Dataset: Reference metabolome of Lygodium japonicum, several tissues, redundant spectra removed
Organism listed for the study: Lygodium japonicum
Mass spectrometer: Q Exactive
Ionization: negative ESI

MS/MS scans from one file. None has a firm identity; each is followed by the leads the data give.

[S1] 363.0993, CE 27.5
131.0379 (6), 208.0759 (6), 220.0769 (7, C15H10NO-), 236.0718 (39, C15H10NO2-), 247.0639 (13, C16H9NO2-•), 248.0718 (41, C16H10NO2-), 264.0672 (11, C16H10NO3- (C4H5NO2 lost)), 291.0777 (100, C17H11N2O3- (C3H4O2 lost)), 292.0806 (10), 363.0990 (57, C20H15N2O5- (precursor))
Interpretation: Tentative composition C20H15N2O5-.

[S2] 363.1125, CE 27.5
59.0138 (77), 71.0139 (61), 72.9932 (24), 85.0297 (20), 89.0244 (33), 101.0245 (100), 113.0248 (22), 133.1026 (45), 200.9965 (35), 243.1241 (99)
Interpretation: Formula candidates: C15H23O8S-, score 0.53. If right, neutral C15H24O8S, [M-H]-. Assuming C15H23O8S-: fragment formulas: 243.1241 C12H19O5-, 133.1026 C10H13-, 113.0248 C5H5O3-, 101.0245 C4H5O3-, 89.0244 C3H5O3-, 85.0297 C4H5O2-, 72.9932 C2HO3-, 71.0139 C3H3O2-, 59.0138 C2H3O2-.

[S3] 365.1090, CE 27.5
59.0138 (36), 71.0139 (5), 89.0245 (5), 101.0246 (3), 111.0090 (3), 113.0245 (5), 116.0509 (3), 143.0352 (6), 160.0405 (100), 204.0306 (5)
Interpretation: Small ions: 143.0352 C6H7O4-, 113.0245 C5H5O3-, 71.0139 C3H3O2-, 59.0138 C2H3O2-.

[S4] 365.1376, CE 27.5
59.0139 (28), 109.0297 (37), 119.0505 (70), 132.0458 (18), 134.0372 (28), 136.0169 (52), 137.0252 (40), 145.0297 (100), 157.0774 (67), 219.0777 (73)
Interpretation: Small ions: 157.0774 C10H9N2-, 109.0297 C6H5O2-, 59.0139 C2H3O2-.

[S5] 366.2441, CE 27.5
120.0455 (1), 132.0456 (2), 146.0612 (4, C9H8NO-), 148.0770 (45, C9H10NO-), 149.0805 (2), 171.9138 (1), 366.2438 (100, C24H32NO2- (precursor))
Interpretation: [M-H]- of C24H33NO2, probably N-benzyl-3-(3,5-ditert-butyl-4-hydroxyphenyl)propanamide, CC(C)(C)c1cc(CCC(=O)NCc2ccccc2)cc(C(C)(C)C)c1O. Class: Benzene and substituted derivatives.
Possible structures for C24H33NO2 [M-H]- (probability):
- N-benzyl-3-(3,5-ditert-butyl-4-hydroxyphenyl)propanamide, CC(C)(C)c1cc(CCC(=O)NCc2ccccc2)cc(C(C)(C)C)c1O, p=72%
- none of these, p=28%

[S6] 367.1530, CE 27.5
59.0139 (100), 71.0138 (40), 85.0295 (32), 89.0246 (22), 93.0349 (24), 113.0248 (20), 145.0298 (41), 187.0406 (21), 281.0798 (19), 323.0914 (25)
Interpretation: Formula candidates: C15H28O8P-, score 0.77. If right, neutral C15H29O8P, [M-H]-. Assuming C15H28O8P-: fragment formulas: 323.0914 C12H20O8P-, 281.0798 C10H18O7P-, 187.0406 C11H7O3-, 145.0298 C9H5O2-, 113.0248 C5H5O3-, 93.0349 C6H5O-, 89.0246 C3H5O3-, 85.0295 C4H5O2-, 71.0138 C3H3O2-, 59.0139 C2H3O2-.

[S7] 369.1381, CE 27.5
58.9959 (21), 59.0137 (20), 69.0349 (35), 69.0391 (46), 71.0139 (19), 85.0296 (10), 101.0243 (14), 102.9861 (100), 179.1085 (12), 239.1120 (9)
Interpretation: Small ions: 101.0243 C4H5O3-, 85.0296 C4H5O2-, 71.0139 C3H3O2-, 69.0349 C4H5O-, 59.0137 C2H3O2-.

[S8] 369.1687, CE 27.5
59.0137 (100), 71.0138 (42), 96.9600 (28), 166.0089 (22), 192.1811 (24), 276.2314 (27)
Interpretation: Small ions: 71.0138 C3H3O2-, 59.0137 C2H3O2-. Formula candidates: C15H30O8P-, score 0.48.

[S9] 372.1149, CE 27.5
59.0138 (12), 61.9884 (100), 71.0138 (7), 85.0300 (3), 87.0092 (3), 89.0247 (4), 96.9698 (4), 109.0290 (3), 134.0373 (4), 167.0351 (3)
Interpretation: Small ions: 71.0138 C3H3O2-, 59.0138 C2H3O2-.

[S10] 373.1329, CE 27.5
58.9961 (35, C2H3S-), 59.0139 (28, C2H3O2-), 102.9861 (100, C3H3O2S-), 135.1181 (34, C10H15-), 209.1184 (59, C12H17O3-), 225.0957 (24, C12H17O2S-), 243.1061 (52, C12H19O3S-), 269.1211 (11), 331.1222 (70, C15H23O6S- (C2H2O lost)), 373.1327 (43, C17H25O7S- (precursor))
Interpretation: Tentative composition C17H25O7S-.

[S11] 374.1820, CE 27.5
59.0138 (100, C2H3O2-), 61.9883 (18), 71.0138 (55, C3H3O2-), 85.0294 (19, C4H5O2-), 101.0244 (21, C4H5O3-), 113.0242 (30, C5H5O3-), 120.9967 (26), 271.1912 (17), 315.1819 (42, C16H27O6- (CHNO2 lost)), 333.1931 (22)
Interpretation: Tentative composition C17H28NO8-.

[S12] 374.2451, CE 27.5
59.0137 (2, C2H3O2-), 70.0311 (1), 101.0607 (1, C5H9O2-), 217.0032 (2), 232.1091 (11, C12H14N3O2-), 289.1797 (2, C16H23N3O2-•), 290.1874 (3, C16H24N3O2- (C5H8O lost)), 316.1681 (2, C17H22N3O3- (C4H10 lost)), 358.2128 (1), 374.2451 (100, C21H32N3O3- (precursor))
Interpretation: Likely formula C21H33N3O3 ([M-H]-, ion C21H32N3O3-). Class: Benzene and substituted derivatives.
Possible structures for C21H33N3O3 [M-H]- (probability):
- CC(C)(C)C(=O)Nc1cc(NC(=O)C(C)(C)C)cc(NC(=O)C(C)(C)C)c1, p=47%
- CC(C)(C)C(=O)Nc1ccc(NC(=O)C(C)(C)C)c(NC(=O)C(C)(C)C)c1, p=4%
- N-[3,5-bis(2-methylbutanoylamino)phenyl]-2-methylbutanamide, CCC(C)C(=O)Nc1cc(NC(=O)C(C)CC)cc(NC(=O)C(C)CC)c1, p=4%
- none of these, p=45%

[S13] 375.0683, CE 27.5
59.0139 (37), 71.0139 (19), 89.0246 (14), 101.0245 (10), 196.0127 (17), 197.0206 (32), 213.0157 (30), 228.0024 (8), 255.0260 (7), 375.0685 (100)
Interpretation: Losses from the precursor: C6H10O5 to 213.0157. Formula candidates: C13H15N2O11-, score 0.89. If right, neutral C13H16N2O11, [M-H]-. Assuming C13H15N2O11-: assigned ions: 255.0260 C9H7N2O7-, 213.0157 C7H5N2O6-, 197.0206 C7H5N2O5-, 101.0245 C4H5O3-, 89.0246 C3H5O3-, 71.0139 C3H3O2-, 59.0139 C2H3O2-.

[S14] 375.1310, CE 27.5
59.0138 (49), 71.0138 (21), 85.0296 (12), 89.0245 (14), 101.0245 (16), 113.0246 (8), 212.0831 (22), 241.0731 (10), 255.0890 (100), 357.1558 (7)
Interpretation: Formula candidates: C17H19N4O6-, score 0.64. If right, neutral C17H20N4O6, [M-H]-. Assuming C17H19N4O6-: peaks explained: 212.0831 C12H10N3O-, 113.0246 C5H5O3-, 101.0245 C4H5O3-, 89.0245 C3H5O3-, 85.0296 C4H5O2-, 71.0138 C3H3O2-, 59.0138 C2H3O2-. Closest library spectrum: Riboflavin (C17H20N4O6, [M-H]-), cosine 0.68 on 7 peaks; too weak to name it.

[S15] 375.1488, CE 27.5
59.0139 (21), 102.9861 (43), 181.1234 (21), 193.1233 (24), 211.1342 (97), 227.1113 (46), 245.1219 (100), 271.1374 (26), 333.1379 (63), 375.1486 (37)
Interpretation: Losses from the precursor: C2H2O to 333.1379. Formula candidates: C17H27O7S-, score 0.77. If right, neutral C17H28O7S, [M-H]-. Assuming C17H27O7S-: fragment formulas: 333.1379 C15H25O6S-, 271.1374 C14H23O3S-, 245.1219 C12H21O3S-, 227.1113 C12H19O2S-, 211.1342 C12H19O3-, 193.1233 C12H17O2-, 181.1234 C11H17O2-, 102.9861 C3H3O2S-, 59.0139 C2H3O2-.

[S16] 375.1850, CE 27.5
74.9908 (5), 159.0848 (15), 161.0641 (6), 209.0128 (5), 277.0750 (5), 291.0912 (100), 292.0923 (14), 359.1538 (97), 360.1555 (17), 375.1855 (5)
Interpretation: Formula candidates: C18H31O6S-, score 0.23.

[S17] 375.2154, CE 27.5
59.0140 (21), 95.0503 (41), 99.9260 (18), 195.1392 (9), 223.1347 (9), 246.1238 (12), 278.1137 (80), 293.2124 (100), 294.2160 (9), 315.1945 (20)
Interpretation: Losses from the precursor: C2H4O2 to 315.1945. Small ions: 95.0503 C6H7O-, 59.0140 C2H3O2-.

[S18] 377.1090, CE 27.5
57.0345 (5, C3H5O-), 59.0140 (5, C2H3O2-), 71.0138 (4, C3H3O2-), 78.9591 (4), 89.0245 (5, C3H5O3-), 96.9698 (6), 101.0245 (100, C4H5O3-), 113.0245 (6, C5H5O3-), 135.0452 (7, C8H7O2-), 341.1126 (7)
Interpretation: Tentative composition C15H21O11-.

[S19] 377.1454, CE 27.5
59.0138 (32, C2H3O2-), 71.0139 (36, C3H3O2-), 89.0245 (31, C3H5O3-), 110.0249 (100), 111.0283 (41), 113.0246 (65, C5H5O3-), 135.0454 (54, C8H7O2-), 179.0557 (12, C6H11O6-), 197.0646 (17), 341.1108 (37)
Interpretation: Tentative composition C16H25O10-.
Possible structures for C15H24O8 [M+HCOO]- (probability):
- CC1=COC(OC2OC(CO)C(O)C(O)C2O)C2C(O)CCC12, p=12%
- none of these, p=88%

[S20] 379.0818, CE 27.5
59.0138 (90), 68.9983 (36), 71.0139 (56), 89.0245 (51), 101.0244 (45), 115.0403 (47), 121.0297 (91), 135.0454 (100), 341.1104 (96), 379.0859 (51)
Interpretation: Small ions: 115.0403 C5H7O3-, 101.0244 C4H5O3-, 89.0245 C3H5O3-, 71.0139 C3H3O2-, 59.0138 C2H3O2-.

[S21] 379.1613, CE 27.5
59.0138 (100, C2H3O2-), 71.0138 (72, C3H3O2-), 85.0295 (15, C4H5O2-), 89.0245 (88, C3H5O3-), 101.0245 (34, C4H5O3-), 113.0246 (25, C5H5O3-), 119.0351 (27, C4H7O4-), 149.0456 (19, C5H9O5-), 179.0562 (14, C6H11O6-), 247.1192 (16, C11H19O6-)
Interpretation: Tentatively 3-Methyl-3-butenyl apiosyl-(1->6)-glucoside, C=C(C)CCOC1OC(COC2OCC(O)(CO)C2O)C(O)C(O)C1O or a related isomer (C16H28O10, [M-H]-). Class: Fatty Acyls.
Possible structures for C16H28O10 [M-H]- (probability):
- 3-Methyl-3-butenyl apiosyl-(1->6)-glucoside, C=C(C)CCOC1OC(COC2OCC(O)(CO)C2O)C(O)C(O)C1O, p=10%
- none of these, p=90%

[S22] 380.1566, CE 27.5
59.0139 (24, C2H3O2-), 71.0139 (39, C3H3O2-), 71.0503 (8, C4H7O-), 88.0405 (4, C3H6NO2-), 89.0245 (12, C3H5O3-), 101.0246 (10, C4H5O3-), 113.0245 (6, C5H5O3-), 146.0825 (60, C6H12NO3-), 308.1355 (7, C12H22NO8- (C3H4O2 lost)), 380.1564 (100, C15H26NO10- (precursor))
Interpretation: Likely CC(C)(COC1OC(CO)C(O)C(O)C1O)C(O)C(=O)NCCC(=O)O or a close isomer (C15H27NO10, [M-H]-). Class: Fatty Acyls.
Possible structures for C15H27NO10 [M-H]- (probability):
- CC(C)(COC1OC(CO)C(O)C(O)C1O)C(O)C(=O)NCCC(=O)O, p=70%
- none of these, p=30%

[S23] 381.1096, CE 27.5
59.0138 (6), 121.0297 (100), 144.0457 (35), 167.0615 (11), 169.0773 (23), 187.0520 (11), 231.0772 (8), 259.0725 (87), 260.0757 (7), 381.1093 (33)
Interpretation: Formula candidates: C20H17N2O6-, score 0.71. If right, neutral C20H18N2O6, [M-H]-. Assuming C20H17N2O6-: assigned ions: 259.0725 C13H11N2O4-, 231.0772 C12H11N2O3-, 187.0520 C10H7N2O2-, 169.0773 C11H9N2-, 167.0615 C11H7N2-, 144.0457 C9H6NO-, 121.0297 C7H5O2-, 59.0138 C2H3O2-.

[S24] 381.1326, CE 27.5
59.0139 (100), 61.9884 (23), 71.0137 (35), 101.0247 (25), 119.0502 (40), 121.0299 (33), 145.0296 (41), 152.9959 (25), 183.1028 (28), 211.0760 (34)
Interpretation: Small ions: 101.0247 C4H5O3-, 71.0137 C3H3O2-, 59.0139 C2H3O2-.

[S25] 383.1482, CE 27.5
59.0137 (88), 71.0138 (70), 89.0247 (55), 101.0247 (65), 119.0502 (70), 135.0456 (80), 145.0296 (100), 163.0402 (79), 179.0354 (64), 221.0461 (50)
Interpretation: Small ions: 101.0247 C4H5O3-, 89.0247 C3H5O3-, 71.0138 C3H3O2-, 59.0137 C2H3O2-.

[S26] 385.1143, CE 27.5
59.0138 (5, C2H3O2-), 85.0922 (3), 100.0315 (4), 119.0503 (99, C8H7O-), 119.9608 (3), 120.0534 (4), 163.0402 (100, C9H7O3-), 164.0434 (5), 169.0725 (3), 218.9461 (3)
Interpretation: Tentatively O=C(O)C=Cc1ccccc1OC1OC(CO)C(O)C(O)C1O or a related isomer (C15H18O8, [M+CH3COO]-). Class: Organooxygen compounds.
Possible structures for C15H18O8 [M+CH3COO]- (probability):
- O=C(O)C=Cc1ccccc1OC1OC(CO)C(O)C(O)C1O, p=65%
- O=C(O)C=Cc1ccc(OC2OC(CO)C(O)C(O)C2O)cc1, p=19%
- none of these, p=16%

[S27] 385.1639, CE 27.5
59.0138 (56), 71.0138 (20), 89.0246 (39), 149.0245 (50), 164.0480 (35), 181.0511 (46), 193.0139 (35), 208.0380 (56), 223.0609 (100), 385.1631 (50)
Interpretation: Small ions: 89.0246 C3H5O3-, 71.0138 C3H3O2-, 59.0138 C2H3O2-.

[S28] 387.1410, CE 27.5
59.0139 (79, C2H3O2-), 71.0139 (57, C3H3O2-), 85.0295 (21, C4H5O2-), 89.0245 (38, C3H5O3-), 96.0456 (31, C5H6NO-), 101.0245 (44, C4H5O3-), 113.0246 (25, C5H5O3-), 119.0352 (16, C4H7O4-), 344.1348 (43), 387.1412 (100, C16H23N2O9- (precursor))
Interpretation: Likely formula C16H24N2O9 ([M-H]-, ion C16H23N2O9-).

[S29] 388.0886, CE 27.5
59.0140 (11, C2H3O2-), 61.9884 (100), 71.0137 (7, C3H3O2-), 89.0245 (5, C3H5O3-), 101.0247 (4), 119.0343 (3), 149.0241 (5, C8H5O3-), 162.8393 (2), 165.0546 (2), 330.1213 (2)
Interpretation: Tentative composition C15H18NO11-.

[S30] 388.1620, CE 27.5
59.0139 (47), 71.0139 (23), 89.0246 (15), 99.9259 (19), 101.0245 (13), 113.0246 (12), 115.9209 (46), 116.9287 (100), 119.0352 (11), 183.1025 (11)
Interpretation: Tentative composition C17H26NO9-. Some main peaks are unassigned, so the spectrum may be mixed.
